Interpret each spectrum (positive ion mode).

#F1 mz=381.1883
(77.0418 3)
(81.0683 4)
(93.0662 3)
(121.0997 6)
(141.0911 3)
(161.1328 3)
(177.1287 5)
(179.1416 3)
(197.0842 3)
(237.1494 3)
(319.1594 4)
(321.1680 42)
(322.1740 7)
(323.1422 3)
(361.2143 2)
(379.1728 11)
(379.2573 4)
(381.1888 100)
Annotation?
Tentative composition C18H30NaO7+. (p = 0.59). Eluted at 3.2 min.
Peak formulas, by exact mass: 141.0911 = C8H13O2+; 161.1328 = C12H17+; 179.1416 = C12H19O+; 381.1888 = precursor

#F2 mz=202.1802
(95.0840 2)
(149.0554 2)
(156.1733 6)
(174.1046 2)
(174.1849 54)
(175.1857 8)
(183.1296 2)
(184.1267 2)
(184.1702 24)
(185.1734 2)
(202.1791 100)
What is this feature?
Ion C11H24NO2+, likely [M+H]+ of C11H23NO2; structure open. A better scan would help confirm this. (p = 0.82). Eluted at 3.2 min.
Peak formulas, by exact mass: 156.1733 = C10H22N+ loss of CH2O2; 174.1849 = C10H24NO+ loss of CO; 202.1791 = precursor

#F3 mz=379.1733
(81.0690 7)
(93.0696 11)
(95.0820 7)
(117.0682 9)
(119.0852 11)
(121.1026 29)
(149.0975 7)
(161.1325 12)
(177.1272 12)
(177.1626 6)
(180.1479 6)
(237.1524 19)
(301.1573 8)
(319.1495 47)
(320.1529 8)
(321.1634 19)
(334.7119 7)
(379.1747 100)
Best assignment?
Fragments with one fitting formula: 161.1325 C12H17+, 119.0852 C9H11+, 93.0696 C7H9+, 81.0690 C6H9+. Eluted at 3.1 min.

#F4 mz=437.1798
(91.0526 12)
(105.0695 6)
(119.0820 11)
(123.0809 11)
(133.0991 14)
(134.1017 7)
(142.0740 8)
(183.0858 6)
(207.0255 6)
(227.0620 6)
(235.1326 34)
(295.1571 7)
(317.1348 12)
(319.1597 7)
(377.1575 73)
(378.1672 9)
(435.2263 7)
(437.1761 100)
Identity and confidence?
Ion C20H30NaO9+, likely [M+Na]+ of C20H30O9; structure open. Likely class: Carboxylic acids and derivatives. A better scan would help confirm this. (p = 0.87). Eluted at 2.9 min.
Chance of each structure for C20H30O9 [M+Na]+: C=C(CCOC(C)=O)CC1CC(OC(C)=O)C(OC(C)=O)C(CCOC(C)=O)O1 (9%); CC(=O)OC(C)CC(CC(CC1CC2CC(CC(=O)O2)O1)OC(C)=O)OC(C)=O (in silico) (7%); CC(=O)OC(C)CC(CC(CC1CC(OC(C)=O)C=CO1)OC(C)=O)OC(C)=O (in silico) (4%); C=CC(CC(COC(C)=O)OC(C)=O)OC(C=C)CC(COC(C)=O)OC(C)=O (3%); other (77%)
Peak formulas, by exact mass: 105.0695 = C8H9+; 123.0809 = C8H11O+; 183.0858 = C6H15O6+; 207.0255 = C8H8NaO5+; 235.1326 = C14H19O3+; 317.1348 = C16H22NaO5+; 378.1672 = C20H26O7+•; 437.1761 = precursor

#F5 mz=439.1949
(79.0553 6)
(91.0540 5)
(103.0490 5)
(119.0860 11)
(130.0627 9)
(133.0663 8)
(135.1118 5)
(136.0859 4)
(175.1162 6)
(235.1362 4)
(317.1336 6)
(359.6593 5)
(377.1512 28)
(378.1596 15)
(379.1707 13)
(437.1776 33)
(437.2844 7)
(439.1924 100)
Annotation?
Tentative composition C20H32NaO9+. A better scan would help confirm this. Eluted at 3.0 min.

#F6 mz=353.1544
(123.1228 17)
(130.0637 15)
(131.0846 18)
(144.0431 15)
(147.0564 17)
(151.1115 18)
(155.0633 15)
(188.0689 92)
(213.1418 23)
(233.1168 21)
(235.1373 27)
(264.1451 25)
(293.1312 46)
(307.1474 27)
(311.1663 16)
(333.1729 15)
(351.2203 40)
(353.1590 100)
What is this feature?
Mass differences fit CH2O2 to 307.1474, C2H4O2 to 293.1312. Fragments with one fitting formula: 151.1115 C10H15O+, 131.0846 C10H11+. Eluted at 3.0 min.

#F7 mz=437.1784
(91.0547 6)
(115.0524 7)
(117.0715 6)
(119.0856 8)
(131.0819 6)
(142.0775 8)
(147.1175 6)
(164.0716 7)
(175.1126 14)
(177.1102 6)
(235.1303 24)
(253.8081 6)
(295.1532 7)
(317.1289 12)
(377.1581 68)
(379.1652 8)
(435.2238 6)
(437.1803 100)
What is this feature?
Mass differences fit C2H4O2 to 377.1581. Fragments with one fitting formula: 119.0856 C9H11+, 91.0547 C7H7+. Eluted at 3.0 min.

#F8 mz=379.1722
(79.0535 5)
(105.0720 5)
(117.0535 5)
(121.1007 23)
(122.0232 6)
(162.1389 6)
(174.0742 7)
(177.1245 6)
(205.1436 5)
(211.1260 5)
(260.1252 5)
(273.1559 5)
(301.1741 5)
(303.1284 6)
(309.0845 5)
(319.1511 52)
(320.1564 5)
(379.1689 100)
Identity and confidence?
Tentative composition C18H28NaO7+. (p = 0.66). Eluted at 3.1 min.
Peak formulas, by exact mass: 79.0535 = C6H7+; 117.0535 = C5H9O3+; 121.1007 = C9H13+; 162.1389 = C12H18+•; 177.1245 = C10H18NaO+; 205.1436 = C10H21O4+; 319.1511 = C16H24NaO5+ loss of C2H4O2; 379.1689 = precursor

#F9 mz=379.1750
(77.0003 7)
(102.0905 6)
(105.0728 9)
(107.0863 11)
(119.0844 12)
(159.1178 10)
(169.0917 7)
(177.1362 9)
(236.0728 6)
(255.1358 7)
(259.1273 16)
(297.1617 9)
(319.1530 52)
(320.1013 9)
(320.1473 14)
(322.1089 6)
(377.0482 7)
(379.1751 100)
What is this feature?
The ion is C20H27O7+. Eluted at 3.1 min.

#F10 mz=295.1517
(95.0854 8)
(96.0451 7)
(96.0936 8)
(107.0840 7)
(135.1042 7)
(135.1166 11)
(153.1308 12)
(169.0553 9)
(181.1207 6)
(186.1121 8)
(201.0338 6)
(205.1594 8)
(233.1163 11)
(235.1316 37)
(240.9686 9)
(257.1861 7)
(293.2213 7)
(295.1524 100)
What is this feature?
The ion is C14H24NaO5+. A better scan would help confirm this. Eluted at 3.0 min.

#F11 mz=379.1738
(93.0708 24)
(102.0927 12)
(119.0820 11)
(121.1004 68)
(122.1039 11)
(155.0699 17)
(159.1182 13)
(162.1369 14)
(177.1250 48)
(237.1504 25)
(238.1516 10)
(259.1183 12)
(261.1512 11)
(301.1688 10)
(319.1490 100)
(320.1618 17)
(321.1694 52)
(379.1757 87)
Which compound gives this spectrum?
Fragments with one fitting formula: 155.0699 C8H11O3+, 121.1004 C9H13+. Eluted at 3.1 min.

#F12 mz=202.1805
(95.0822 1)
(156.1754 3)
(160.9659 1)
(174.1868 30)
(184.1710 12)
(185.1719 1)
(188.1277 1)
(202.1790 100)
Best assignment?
The ion is C11H24NO2+. A better scan would help confirm this. Eluted at 3.1 min.

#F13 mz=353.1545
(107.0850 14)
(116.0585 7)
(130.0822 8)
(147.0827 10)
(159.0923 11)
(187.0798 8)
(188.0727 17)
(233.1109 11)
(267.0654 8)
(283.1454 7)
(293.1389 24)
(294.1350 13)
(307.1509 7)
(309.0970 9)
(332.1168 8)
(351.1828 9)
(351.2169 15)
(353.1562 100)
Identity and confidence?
Tentative composition C16H26NaO7+. A better scan would help confirm this. Eluted at 2.9 min.

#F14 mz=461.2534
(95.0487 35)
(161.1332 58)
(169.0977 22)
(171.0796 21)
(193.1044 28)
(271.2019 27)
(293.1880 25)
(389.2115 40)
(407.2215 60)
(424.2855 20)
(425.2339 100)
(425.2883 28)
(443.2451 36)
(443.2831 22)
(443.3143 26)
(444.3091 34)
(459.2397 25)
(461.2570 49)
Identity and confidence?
The ion is C26H37O7+. Eluted at 3.1 min.

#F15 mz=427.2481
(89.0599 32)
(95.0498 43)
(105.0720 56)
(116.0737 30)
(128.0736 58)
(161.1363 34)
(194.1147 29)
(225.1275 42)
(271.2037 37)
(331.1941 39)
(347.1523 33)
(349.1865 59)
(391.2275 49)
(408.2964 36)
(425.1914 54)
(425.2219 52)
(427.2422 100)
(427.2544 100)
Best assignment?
Tentative composition C26H35O5+. Much of the strong signal is not assigned to this ion. Eluted at 3.1 min.

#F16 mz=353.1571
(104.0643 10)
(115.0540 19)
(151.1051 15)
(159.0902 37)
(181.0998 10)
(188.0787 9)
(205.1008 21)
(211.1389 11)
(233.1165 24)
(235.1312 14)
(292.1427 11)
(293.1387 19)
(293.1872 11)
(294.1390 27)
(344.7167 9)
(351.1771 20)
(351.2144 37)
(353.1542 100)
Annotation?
Tentative composition C16H26NaO7+. A better scan would help confirm this. Eluted at 2.9 min.

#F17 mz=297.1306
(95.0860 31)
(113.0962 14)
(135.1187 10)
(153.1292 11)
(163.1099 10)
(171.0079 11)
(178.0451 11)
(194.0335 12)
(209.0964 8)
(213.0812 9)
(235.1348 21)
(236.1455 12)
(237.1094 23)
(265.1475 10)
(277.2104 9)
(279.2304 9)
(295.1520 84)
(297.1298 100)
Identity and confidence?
Tentative composition C13H22NaO6+. Eluted at 3.0 min.

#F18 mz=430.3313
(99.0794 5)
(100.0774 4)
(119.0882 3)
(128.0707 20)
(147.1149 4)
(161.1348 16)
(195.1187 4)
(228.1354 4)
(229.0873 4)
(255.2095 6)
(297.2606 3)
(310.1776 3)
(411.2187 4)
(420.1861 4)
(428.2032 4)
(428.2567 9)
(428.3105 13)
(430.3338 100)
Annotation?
Fragments with one fitting formula: 128.0707 C6H10NO2+. Eluted at 3.0 min.

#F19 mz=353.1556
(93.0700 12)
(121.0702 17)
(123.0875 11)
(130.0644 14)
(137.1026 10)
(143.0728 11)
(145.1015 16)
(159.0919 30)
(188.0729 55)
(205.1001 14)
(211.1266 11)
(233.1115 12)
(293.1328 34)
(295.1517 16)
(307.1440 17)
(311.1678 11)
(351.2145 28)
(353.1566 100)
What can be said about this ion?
Tentative composition C16H26NaO7+. A better scan would help confirm this. Much of the strong signal is not assigned to this ion. Eluted at 2.9 min.

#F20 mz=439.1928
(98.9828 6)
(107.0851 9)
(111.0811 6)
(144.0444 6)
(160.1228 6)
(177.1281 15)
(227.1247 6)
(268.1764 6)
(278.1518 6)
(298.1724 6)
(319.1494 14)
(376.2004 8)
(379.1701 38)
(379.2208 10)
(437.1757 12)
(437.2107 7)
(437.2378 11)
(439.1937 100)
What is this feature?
The ion is C20H32NaO9+. A better scan would help confirm this. Eluted at 3.1 min.

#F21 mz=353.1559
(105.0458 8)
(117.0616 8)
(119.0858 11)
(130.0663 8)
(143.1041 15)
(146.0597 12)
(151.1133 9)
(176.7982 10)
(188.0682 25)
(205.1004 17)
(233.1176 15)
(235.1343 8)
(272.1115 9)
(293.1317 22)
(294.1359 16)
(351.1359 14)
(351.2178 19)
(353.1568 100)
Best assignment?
Tentative composition C16H26NaO7+. A better scan would help confirm this. Eluted at 2.9 min.

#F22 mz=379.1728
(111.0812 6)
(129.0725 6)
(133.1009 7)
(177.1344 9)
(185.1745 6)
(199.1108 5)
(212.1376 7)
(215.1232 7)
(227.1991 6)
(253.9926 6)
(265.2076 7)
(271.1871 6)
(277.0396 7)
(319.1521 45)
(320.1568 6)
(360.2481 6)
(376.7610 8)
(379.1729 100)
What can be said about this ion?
Tentative composition C18H28NaO7+. Eluted at 3.1 min.

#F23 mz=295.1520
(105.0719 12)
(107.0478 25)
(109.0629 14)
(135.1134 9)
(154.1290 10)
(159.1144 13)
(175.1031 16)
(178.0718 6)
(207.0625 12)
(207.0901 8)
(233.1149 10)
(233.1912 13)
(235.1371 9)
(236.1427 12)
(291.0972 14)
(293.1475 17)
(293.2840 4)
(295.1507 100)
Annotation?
Tentative composition C14H24NaO5+. A better scan would help confirm this. Eluted at 3.0 min.

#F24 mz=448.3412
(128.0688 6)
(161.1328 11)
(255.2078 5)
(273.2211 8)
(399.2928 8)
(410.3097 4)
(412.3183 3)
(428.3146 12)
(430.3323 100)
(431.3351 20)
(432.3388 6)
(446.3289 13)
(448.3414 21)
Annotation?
The ion is C27H46NO4+. Likely class: Steroids and steroid derivatives. A better scan would help confirm this. (p = 0.98). Eluted at 3.0 min.
Peak formulas, by exact mass: 161.1328 = C12H17+; 273.2211 = C19H29O+; 430.3323 = C27H44NO3+ loss of H2O; 448.3414 = precursor

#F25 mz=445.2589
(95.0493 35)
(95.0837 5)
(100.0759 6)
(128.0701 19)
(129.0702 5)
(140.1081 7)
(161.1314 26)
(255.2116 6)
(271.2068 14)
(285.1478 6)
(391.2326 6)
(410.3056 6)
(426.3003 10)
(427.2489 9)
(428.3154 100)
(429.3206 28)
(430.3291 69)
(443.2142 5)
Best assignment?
Fragments with one fitting formula: 161.1314 C12H17+, 129.0702 C10H9+, 100.0759 C5H10NO+, 95.0493 C6H7O+. Eluted at 3.0 min.

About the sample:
Organism or sample type: Homo sapiens
Mass spectrometer: maXis
Run details: method: maXis QTOF LC-MS
Project: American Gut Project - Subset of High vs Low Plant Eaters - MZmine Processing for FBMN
